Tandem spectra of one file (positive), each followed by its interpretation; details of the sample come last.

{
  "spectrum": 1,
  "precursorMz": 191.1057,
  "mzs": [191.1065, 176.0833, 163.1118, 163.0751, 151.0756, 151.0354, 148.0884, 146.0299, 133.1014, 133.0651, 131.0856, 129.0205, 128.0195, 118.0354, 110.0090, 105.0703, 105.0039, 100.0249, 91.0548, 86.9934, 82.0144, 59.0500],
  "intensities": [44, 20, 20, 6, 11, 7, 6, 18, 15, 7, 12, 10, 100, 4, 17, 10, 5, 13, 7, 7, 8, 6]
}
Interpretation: Tentative composition C12H15O2+. May be an in-source fragment. Some main peaks are unassigned, so the spectrum may be mixed. Elutes at 7.2 min.

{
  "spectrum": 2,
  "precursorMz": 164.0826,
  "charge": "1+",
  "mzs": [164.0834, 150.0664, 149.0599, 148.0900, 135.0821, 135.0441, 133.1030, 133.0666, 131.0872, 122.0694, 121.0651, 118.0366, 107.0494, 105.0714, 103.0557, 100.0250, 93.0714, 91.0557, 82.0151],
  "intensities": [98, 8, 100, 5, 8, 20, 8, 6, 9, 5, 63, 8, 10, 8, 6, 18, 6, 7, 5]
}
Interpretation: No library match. Formula candidates: C8H10N3O+ 0.30. By mass alone: 93.0714 C7H9+, 91.0557 C7H7+. Elutes at 7.2 min.

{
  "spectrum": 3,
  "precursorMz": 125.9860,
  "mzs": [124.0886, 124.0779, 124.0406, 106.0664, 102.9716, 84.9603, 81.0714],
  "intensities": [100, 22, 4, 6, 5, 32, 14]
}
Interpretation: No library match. Formula: undetermined. Elutes at 7.2 min.

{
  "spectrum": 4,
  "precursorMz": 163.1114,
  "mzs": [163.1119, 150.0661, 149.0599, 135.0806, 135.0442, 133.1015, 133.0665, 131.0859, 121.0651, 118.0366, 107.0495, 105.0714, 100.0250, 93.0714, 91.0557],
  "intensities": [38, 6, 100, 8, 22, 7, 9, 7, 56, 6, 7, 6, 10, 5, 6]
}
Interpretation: Tentative composition C11H15O+. This ion alone may not settle the call. Some main peaks are unassigned, so the spectrum may be mixed. Elutes at 7.2 min.

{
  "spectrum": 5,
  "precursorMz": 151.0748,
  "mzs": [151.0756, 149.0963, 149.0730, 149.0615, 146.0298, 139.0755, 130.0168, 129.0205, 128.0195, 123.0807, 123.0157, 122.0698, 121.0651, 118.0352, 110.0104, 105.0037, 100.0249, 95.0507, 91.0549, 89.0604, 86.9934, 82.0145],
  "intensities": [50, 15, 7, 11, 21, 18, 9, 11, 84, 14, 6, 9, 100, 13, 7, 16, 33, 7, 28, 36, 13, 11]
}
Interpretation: Tentative composition C9H11O2+. Elutes at 7.2 min.

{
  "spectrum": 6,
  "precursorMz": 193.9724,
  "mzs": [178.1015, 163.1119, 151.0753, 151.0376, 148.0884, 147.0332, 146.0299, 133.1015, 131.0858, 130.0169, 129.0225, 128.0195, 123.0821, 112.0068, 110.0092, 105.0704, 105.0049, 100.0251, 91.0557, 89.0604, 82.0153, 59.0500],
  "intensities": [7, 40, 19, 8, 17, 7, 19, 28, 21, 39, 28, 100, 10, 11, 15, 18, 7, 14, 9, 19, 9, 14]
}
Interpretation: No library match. Formula: undetermined. Elutes at 7.2 min.

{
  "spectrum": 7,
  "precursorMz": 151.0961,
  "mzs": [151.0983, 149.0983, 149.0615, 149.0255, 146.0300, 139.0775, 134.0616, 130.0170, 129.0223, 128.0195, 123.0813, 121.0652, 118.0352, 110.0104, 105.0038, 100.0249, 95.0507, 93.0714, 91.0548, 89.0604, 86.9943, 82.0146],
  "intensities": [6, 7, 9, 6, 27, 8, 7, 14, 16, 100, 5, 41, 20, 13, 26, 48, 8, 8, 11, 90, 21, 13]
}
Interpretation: Ion formula C6H15O4+; adduct and structure open. Some main peaks are unassigned, so the spectrum may be mixed. Elutes at 7.2 min.

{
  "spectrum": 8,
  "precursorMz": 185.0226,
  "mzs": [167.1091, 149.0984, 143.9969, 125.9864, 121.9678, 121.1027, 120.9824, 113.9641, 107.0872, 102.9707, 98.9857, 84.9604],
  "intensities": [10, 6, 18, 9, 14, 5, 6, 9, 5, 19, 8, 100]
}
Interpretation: Likely calcium adduct ion: CaC6H8N3Na+. Confidence 0.73. Elutes at 7.2 min.

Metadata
Species named by the depositors: Law enforcement seizures, Powder
Sample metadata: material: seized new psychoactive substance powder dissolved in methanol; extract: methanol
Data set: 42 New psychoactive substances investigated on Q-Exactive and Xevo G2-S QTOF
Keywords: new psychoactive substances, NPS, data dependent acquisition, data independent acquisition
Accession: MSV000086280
